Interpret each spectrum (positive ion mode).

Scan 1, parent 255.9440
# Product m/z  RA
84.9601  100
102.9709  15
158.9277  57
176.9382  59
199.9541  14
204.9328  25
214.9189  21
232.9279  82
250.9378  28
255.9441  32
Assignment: Reads as inorganic or metal-containing ion. Observed at 7.4 min.

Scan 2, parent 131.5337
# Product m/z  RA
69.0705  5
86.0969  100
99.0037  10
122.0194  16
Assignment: Not annotated. Observed at 7.4 min.

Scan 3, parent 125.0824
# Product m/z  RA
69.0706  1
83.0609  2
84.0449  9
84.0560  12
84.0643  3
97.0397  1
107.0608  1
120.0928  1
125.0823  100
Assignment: Small ions: 84.0449 C4H6NO+, 83.0609 C4H7N2+, 69.0706 C5H9+. Observed at 7.4 min.

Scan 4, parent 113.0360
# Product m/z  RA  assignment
68.0500  1
69.0341  33
70.0293  41  C3H4NO+ loss of HNCO
86.0604  7
90.0012  3
95.0245  4  C4H3N2O+ loss of H2O
95.0609  4
96.0084  28  C4H2NO2+ loss of NH3
99.0063  1
113.0347  100  precursor
Assignment: [M+H]+ of C4H4N2O2; best candidate, uncertain: Uracil, O=c1cc[nH]c(=O)[nH]1. Observed at 7.4 min.
Ranked candidates for C4H4N2O2 [M+H]+: 0.52 Uracil, O=c1cc[nH]c(=O)[nH]1; 0.48 not listed

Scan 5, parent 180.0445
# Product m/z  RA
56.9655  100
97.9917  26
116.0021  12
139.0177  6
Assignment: Probably not a sample metabolite as such: calcium adduct ion, CaC6H10N3O+. Observed at 7.5 min.

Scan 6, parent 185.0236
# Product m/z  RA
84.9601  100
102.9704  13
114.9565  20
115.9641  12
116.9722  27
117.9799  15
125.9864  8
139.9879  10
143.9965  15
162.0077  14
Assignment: Reads as inorganic or metal-containing ion. Observed at 7.5 min.

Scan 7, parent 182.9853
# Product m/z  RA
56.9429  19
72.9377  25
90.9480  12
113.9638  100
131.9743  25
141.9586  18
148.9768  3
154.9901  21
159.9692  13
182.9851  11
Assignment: Reads as inorganic or metal-containing ion. Observed at 7.5 min.

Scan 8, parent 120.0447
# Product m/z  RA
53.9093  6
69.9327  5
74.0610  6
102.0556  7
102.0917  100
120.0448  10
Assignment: No annotation. Observed at 7.5 min.

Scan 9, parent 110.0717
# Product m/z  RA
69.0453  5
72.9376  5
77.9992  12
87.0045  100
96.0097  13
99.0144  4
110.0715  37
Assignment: C5H8N3+; most likely C5H7N3 as [M+H]+. No structure assigned. Some main peaks are unassigned, so the spectrum may be mixed. Observed at 7.5 min.

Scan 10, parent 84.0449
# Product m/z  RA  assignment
56.0502  18  C3H6N+ loss of CO
68.9720  1
84.0448  100  precursor
Assignment: The ion is C4H6NO+. A better scan would help confirm this. Observed at 7.6 min.

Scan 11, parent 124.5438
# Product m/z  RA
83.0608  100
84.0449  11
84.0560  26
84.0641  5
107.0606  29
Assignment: Unknown. Observed at 7.6 min.

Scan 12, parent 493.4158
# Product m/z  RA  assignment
55.0548  6  C4H7+
57.0705  7  C4H9+
71.0861  3  C5H11+
83.0859  8  C6H11+
95.0856  2
100.1124  21  C6H14N+
156.0808  54  C11H10N+
437.3272  2
493.4149  100  precursor
Assignment: C33H53N2O+; most likely C33H53N2O as [M]+. No structure assigned. Observed at 7.6 min.

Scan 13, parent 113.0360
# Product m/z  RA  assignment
58.0658  1
68.0501  2
69.0341  31
70.0293  37  C3H4NO+ loss of HNCO
86.0605  6
90.0011  5
95.0244  1
95.0606  2
96.0083  21  C4H2NO2+ loss of NH3
113.0347  100  precursor
Assignment: [M+H]+ of C4H4N2O2; best candidate, uncertain: Uracil, O=c1cc[nH]c(=O)[nH]1. Observed at 7.6 min.
Ranked candidates for C4H4N2O2 [M+H]+: 0.52 Uracil, O=c1cc[nH]c(=O)[nH]1; 0.48 not listed

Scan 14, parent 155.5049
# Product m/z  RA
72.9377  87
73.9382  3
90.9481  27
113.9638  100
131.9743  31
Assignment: Reads as inorganic or metal-containing ion. Observed at 7.6 min.

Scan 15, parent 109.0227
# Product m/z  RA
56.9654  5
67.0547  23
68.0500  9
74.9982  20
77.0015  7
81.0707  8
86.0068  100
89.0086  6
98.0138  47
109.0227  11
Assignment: Unknown. Observed at 7.7 min.

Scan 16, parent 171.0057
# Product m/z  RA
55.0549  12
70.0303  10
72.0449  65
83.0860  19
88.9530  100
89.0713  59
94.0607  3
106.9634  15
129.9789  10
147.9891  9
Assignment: The ion is C8H4NaO3+. This ion alone may not settle the call. Some main peaks are unassigned, so the spectrum may be mixed. Observed at 7.7 min.

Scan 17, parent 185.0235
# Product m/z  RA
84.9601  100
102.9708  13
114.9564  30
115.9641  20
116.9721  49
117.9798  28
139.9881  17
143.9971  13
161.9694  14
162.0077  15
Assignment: Reads as inorganic or metal-containing ion. Observed at 7.7 min.

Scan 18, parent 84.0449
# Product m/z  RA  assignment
56.0501  23  C3H6N+ loss of CO
69.0577  1
84.0448  100  precursor
Assignment: C4H6NO+; most likely C4H5NO as [M+H]+. No structure assigned. Observed at 7.7 min.

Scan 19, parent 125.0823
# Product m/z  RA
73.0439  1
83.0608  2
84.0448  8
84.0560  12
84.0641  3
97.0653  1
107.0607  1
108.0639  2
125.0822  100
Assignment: Small ions: 97.0653 C6H9O+, 84.0448 C4H6NO+, 83.0608 C4H7N2+. Observed at 7.8 min.

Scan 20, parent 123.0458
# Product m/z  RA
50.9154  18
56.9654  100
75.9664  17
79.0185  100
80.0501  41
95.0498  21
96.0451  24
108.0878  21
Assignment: Neutral losses: CO to 95.0498. Small ions: 95.0498 C6H7O+, 79.0185 C5H3O+. Observed at 7.8 min.

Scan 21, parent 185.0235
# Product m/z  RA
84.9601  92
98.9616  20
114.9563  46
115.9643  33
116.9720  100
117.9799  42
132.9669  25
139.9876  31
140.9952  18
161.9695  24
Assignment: Reads as inorganic or metal-containing ion. Observed at 7.9 min.

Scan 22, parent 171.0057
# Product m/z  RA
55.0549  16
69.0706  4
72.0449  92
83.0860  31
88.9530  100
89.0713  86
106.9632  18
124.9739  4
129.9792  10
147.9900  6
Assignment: Tentative composition C8H4NaO3+. This ion alone may not settle the call. Some main peaks are unassigned, so the spectrum may be mixed. Observed at 7.9 min.

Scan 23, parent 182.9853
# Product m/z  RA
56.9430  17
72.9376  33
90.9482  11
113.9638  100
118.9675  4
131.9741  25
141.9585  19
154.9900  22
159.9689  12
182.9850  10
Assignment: Reads as inorganic or metal-containing ion. Observed at 7.9 min.

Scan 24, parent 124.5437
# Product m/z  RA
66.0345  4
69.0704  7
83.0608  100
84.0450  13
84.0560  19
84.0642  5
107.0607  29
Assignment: No confident match or formula. Observed at 7.9 min.

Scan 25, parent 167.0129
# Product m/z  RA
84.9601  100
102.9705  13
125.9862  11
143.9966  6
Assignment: Probably not a sample metabolite as such: calcium adduct ion, CaC5H7N2O2+. Observed at 8.0 min.

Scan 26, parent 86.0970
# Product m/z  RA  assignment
57.0579  3
58.0657  13  C3H8N+ loss of C2H4
69.0340  5
69.0706  23  C5H9+ loss of NH3
86.0968  100  precursor
Assignment: C5H12N+; most likely C5H11N as [M+H]+. No structure assigned. Observed at 8.0 min.
Ranked candidates for C5H11N [M+H]+: 0.41 Piperidine, C1CCNCC1; 0.10 3-methylbutan-1-imine, CC(C)CC=N; 0.04 2-methylbutan-1-imine, CCC(C)C=N; 0.45 not listed

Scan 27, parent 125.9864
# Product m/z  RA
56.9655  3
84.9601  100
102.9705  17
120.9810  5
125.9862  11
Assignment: Probably not a sample metabolite as such: calcium adduct ion, CaC3H4NO2+. Observed at 8.0 min.

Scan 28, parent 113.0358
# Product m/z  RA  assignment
67.0548  2
69.0341  26
70.0293  43  C3H4NO+ loss of HNCO
86.0606  9
90.0013  8
95.0244  2  C4H3N2O+ loss of H2O
95.0609  2
96.0084  24  C4H2NO2+ loss of NH3
99.0065  4
113.0347  100  precursor
Assignment: [M+H]+ of C4H4N2O2; best candidate, uncertain: Uracil, O=c1cc[nH]c(=O)[nH]1. Observed at 8.0 min.
Ranked candidates for C4H4N2O2 [M+H]+: 0.52 Uracil, O=c1cc[nH]c(=O)[nH]1; 0.48 not listed

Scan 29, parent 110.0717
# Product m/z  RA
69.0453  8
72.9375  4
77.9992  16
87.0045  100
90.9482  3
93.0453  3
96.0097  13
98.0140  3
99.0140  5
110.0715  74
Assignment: C5H8N3+; most likely C5H7N3 as [M+H]+. No structure assigned. Some main peaks are unassigned, so the spectrum may be mixed. Observed at 8.1 min.

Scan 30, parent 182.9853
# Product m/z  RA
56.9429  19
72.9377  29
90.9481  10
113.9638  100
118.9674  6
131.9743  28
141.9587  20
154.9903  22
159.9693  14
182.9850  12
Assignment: Reads as inorganic or metal-containing ion. Observed at 8.1 min.

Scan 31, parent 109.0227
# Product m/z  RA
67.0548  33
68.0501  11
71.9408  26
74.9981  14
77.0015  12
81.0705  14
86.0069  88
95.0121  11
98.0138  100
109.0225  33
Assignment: No confident match or formula. Observed at 8.1 min.

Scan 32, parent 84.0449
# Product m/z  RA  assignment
56.0502  19  C3H6N+ loss of CO
67.0548  1
71.9061  2
84.0448  100  precursor
Assignment: The ion is C4H6NO+. A better scan would help confirm this. Observed at 8.1 min.

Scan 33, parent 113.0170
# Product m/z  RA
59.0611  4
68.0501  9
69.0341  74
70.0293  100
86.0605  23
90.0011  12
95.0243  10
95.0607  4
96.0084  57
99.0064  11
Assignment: No annotation. Observed at 8.1 min.

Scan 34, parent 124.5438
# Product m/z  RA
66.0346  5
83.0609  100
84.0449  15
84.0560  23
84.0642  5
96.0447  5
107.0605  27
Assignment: Not annotated. Observed at 8.1 min.

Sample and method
MS platform: Q Exactive Plus
Study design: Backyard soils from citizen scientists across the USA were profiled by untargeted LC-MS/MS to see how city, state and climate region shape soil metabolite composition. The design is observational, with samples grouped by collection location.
State: OK
Method: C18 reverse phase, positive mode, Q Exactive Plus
Material: backyard soil
Setting: city: McLoud
Extract: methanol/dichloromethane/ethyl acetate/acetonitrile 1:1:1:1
Dataset: Universtiy of Oklahoma USA soils 2019
